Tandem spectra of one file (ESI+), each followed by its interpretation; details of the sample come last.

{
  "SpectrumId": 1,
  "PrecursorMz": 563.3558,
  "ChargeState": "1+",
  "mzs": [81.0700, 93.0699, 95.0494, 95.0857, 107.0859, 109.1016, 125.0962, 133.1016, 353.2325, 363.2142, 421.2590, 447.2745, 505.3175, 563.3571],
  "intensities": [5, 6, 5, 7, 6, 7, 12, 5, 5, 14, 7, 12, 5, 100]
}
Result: Likely formula C30H52O8 ([M+Na]+, ion C30H52NaO8+). Estimated probability 0.82. Retention time: 5.2 min.
Peaks:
  563.3571: precursor
  421.2590: C24H37O6+
  363.2142: C19H32NaO5+
  353.2325: C20H33O5+
  109.1016: C8H13+
  107.0859: C8H11+
  95.0857: C7H11+
  95.0494: C6H7O+
  93.0699: C7H9+
  81.0700: C6H9+

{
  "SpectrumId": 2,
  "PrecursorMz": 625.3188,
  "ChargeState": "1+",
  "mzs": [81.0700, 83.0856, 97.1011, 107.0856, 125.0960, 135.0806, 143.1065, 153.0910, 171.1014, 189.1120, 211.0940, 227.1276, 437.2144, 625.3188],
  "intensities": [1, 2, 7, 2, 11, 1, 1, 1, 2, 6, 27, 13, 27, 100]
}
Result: Tentative composition C30H50NaO12+. Retention time: 5.2 min.
Peaks:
  625.3188: precursor
  437.2144: C21H34NaO8+
  227.1276: C12H19O4+
  211.0940: C9H16NaO4+
  189.1120: C9H17O4+
  171.1014: C9H15O3+
  153.0910: C9H13O2+
  143.1065: C8H15O2+
  107.0856: C8H11+
  97.1011: C7H13+
  83.0856: C6H11+
  81.0700: C6H9+

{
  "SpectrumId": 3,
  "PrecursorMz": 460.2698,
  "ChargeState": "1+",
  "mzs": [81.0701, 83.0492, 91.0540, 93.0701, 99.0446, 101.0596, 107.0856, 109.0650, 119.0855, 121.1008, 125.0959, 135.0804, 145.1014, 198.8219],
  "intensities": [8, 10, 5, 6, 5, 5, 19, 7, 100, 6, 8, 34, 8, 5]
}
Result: Tentative composition C26H38NO6+. Estimated probability 0.72. Retention time: 5.2 min.
Peaks:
  145.1014: C11H13+
  119.0855: C9H11+
  109.0650: C7H9O+
  107.0856: C8H11+
  101.0596: C5H9O2+
  99.0446: C5H7O2+
  93.0701: C7H9+
  91.0540: C7H7+
  83.0492: C5H7O+
  81.0701: C6H9+

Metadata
Organism listed for the study: Homo sapiens
Acquired on: Q Exactive
Run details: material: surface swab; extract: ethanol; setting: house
Data set: Homechem LCMS data
MassIVE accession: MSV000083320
